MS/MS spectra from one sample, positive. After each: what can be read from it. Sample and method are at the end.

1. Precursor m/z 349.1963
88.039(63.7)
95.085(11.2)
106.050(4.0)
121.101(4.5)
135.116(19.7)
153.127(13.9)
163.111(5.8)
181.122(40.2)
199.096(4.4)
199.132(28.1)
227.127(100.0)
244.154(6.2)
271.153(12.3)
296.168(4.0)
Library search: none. Candidate ion formulas, none certain: C15H29N2O7+ 0.74. If C15H29N2O7+: assigned ions: 271.153 C14H23O5+, 244.154 C12H22NO4+, 227.127 C12H19O4+, 199.132 C11H19O3+, 199.096 C10H15O4+, 181.122 C11H17O2+, 163.111 C11H15O+, 153.127 C10H17O+, 135.116 C10H15+, 121.101 C9H13+, 95.085 C7H11+, 88.039 C3H6NO2+. RT = 2.5 min

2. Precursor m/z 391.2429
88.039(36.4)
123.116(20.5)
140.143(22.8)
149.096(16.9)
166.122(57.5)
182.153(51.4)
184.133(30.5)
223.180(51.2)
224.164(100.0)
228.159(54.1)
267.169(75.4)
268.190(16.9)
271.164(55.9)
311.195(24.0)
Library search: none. Candidate ion formulas, none certain: C18H35N2O7+ 0.37. Low-mass fragments fit 166.122 C10H16NO+, 149.096 C10H13O+, 140.143 C9H18N+, 123.116 C9H15+, 88.039 C3H6NO2+. RT = 2.6 min

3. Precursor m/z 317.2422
83.085(2.7) = C6H11+
86.023(2.8) = C3H4NO2+
97.101(2.3) = C7H13+
102.055(2.4) = C4H8NO2+
140.143(7.3) = C9H18N+
154.158(33.1) = C10H20N+
197.164(42.2) = C11H21N2O+
212.163(2.3)
243.206(41.4) = C13H27N2O2+ loss of C3H6O2
253.153(2.5)
253.190(3.5) = C14H25N2O2+ loss of C2H8O2
255.159(9.6)
271.200(19.1) = C14H27N2O3+ loss of C2H6O
317.242(100.0) = C16H33N2O4+ (precursor)
C16H33N2O4+; most likely C16H32N2O4 as [M+H]+. No structure assigned. RT = 2.6 min

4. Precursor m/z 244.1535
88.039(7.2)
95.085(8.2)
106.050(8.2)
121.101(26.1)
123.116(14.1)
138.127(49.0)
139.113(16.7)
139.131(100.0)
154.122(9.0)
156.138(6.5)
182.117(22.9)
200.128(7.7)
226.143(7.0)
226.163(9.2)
Ion formula C12H22NO4+; adduct and structure open. RT = 2.7 min

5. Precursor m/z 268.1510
97.101(3.3) = C7H13+
111.005(32.3) = C3H4NaO3+
123.117(2.1) = C9H15+
124.075(2.0) = C7H10NO+
162.125(5.8) = C9H17NNa+
167.085(7.1)
180.137(1.9)
219.056(15.8)
222.148(2.5)
223.144(2.6)
250.142(5.3)
250.179(4.3)
251.140(3.5)
268.151(100.0) = C12H23NNaO4+ (precursor)
Tentative composition C12H23NNaO4+. RT = 3.1 min

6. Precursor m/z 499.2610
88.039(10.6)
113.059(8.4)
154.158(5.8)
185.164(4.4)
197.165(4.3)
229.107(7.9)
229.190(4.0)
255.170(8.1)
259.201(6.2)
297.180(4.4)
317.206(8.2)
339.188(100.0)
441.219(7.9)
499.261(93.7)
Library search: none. No confident formula. Low-mass fragments fit 154.158 C10H20N+, 113.059 C6H9O2+, 88.039 C3H6NO2+. RT = 3.2 min

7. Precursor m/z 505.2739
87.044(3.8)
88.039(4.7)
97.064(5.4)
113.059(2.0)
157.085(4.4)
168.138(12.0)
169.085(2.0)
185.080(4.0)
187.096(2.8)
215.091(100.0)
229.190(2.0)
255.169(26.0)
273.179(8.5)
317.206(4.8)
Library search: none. Candidate ion formulas, none certain: C23H41N2O10+ 0.74. If C23H41N2O10+: main product ions: 317.206 C15H29N2O5+, 273.179 C13H25N2O4+, 255.169 C13H23N2O3+, 215.091 C10H15O5+, 185.080 C9H13O4+, 168.138 C10H18NO+, 157.085 C8H13O3+, 97.064 C6H9O+, 88.039 C3H6NO2+. RT = 3.2 min

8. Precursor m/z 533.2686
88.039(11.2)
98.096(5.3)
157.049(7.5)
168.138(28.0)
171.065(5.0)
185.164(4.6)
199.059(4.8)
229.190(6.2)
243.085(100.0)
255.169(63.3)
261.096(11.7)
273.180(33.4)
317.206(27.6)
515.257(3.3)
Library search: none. No confident formula. Low-mass fragments fit 168.138 C10H18NO+, 157.049 C7H9O4+, 98.096 C6H12N+, 88.039 C3H6NO2+. RT = 3.2 min

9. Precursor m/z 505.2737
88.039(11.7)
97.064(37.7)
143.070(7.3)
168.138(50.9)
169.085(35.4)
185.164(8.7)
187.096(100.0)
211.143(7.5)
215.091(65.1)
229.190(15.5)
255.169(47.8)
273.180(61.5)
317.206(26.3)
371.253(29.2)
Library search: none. Candidate ion formulas, none certain: C23H41N2O10+ 0.90. Top candidate: [M+H]+ of C23H40N2O10. If C23H41N2O10+: peaks explained: 371.253 C19H35N2O5+, 317.206 C15H29N2O5+, 273.180 C13H25N2O4+, 255.169 C13H23N2O3+, 229.190 C12H25N2O2+, 215.091 C10H15O5+, 211.143 C11H19N2O2+, 187.096 C9H15O4+, 185.164 C10H21N2O+, 169.085 C9H13O3+, 168.138 C10H18NO+, 143.070 C7H11O3+, 97.064 C6H9O+, 88.039 C3H6NO2+. RT = 3.4 min

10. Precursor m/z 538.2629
88.039(15.3) = C3H6NO2+
113.059(100.0) = C6H9O2+
135.080(47.9) = C9H11O+
168.138(8.1) = C10H18NO+
173.096(15.5) = C12H13O+
180.099(15.7)
201.075(6.7) = C9H13O5+
209.117(98.6) = C12H17O3+
213.075(7.5) = C10H13O5+
255.170(25.2)
273.180(15.9)
317.206(16.1)
335.148(15.1) = C18H23O6+
339.188(9.4)
Tentative composition C27H40NO10+. RT = 3.4 min

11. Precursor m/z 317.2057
88.039(6.2) = C3H6NO2+
98.096(13.7) = C6H12N+
112.075(14.1) = C6H10NO+
112.112(6.5) = C7H14N+
126.091(7.8) = C7H12NO+
126.127(5.7) = C8H16N+
168.138(100.0) = C10H18NO+
183.148(9.0) = C10H19N2O+
185.164(10.6) = C10H21N2O+
211.143(12.3) = C11H19N2O2+
212.164(5.5) = C12H22NO2+
229.190(12.6) = C12H25N2O2+ loss of C3H4O3
255.169(17.7) = C13H23N2O3+ loss of C2H6O2
273.180(24.4) = C13H25N2O4+ loss of C2H4O
C15H29N2O5+; most likely C15H28N2O5 as [M+H]+. No structure assigned. RT = 3.5 min

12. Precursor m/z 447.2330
88.039(13.3) = C3H6NO2+
113.059(8.2) = C6H9O2+
129.054(4.6) = C6H9O3+
142.159(3.6)
157.050(3.6)
157.085(100.0) = C8H13O3+
168.138(13.9) = C10H18NO+
212.164(6.9) = C12H22NO2+
219.086(5.5) = C9H15O6+
229.190(9.1) = C12H25N2O2+
255.169(77.2) = C13H23N2O3+
273.180(19.9) = C13H25N2O4+
317.206(16.2) = C15H29N2O5+
447.232(10.7) = C20H35N2O9+ (precursor)
Tentative composition C20H35N2O9+. Another ion of the same compound would help confirm this. RT = 3.5 min

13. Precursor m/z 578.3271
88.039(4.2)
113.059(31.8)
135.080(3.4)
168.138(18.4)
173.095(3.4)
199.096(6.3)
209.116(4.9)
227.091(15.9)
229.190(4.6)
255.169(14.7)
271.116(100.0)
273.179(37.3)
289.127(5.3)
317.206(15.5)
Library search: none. No confident formula. Low-mass fragments fit 168.138 C10H18NO+, 113.059 C6H9O2+. RT = 3.5 min

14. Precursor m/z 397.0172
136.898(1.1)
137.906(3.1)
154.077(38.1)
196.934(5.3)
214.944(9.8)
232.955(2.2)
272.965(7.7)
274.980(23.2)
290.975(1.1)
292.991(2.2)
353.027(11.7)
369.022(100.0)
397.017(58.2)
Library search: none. No confident formula. Losses from the precursor: CO to 369.022, CO2 to 353.027. RT = 3.7 min

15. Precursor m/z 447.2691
88.039(9.7) = C3H6NO2+
98.096(5.1) = C6H12N+
112.075(4.0) = C6H10NO+
113.059(100.0) = C6H9O2+
126.091(2.6)
168.138(35.9) = C10H18NO+
175.096(7.4) = C8H15O4+
183.148(2.6)
185.164(4.1) = C10H21N2O+
211.143(5.3) = C11H19N2O2+
229.190(6.4) = C12H25N2O2+
255.169(29.1) = C13H23N2O3+
273.180(26.2) = C13H25N2O4+
317.206(9.9) = C15H29N2O5+
Tentative composition C21H39N2O8+. RT = 3.7 min

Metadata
Source: Homo sapiens
Mass spectrometer: Q Exactive
Preparation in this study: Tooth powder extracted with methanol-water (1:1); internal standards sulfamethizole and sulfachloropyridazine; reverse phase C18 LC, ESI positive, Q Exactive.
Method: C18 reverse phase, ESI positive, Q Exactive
Extract: methanol-water (1:1)
Clinical group: no disease reported
Material: tooth powder
Project: phase2 1000 teeth
Accession: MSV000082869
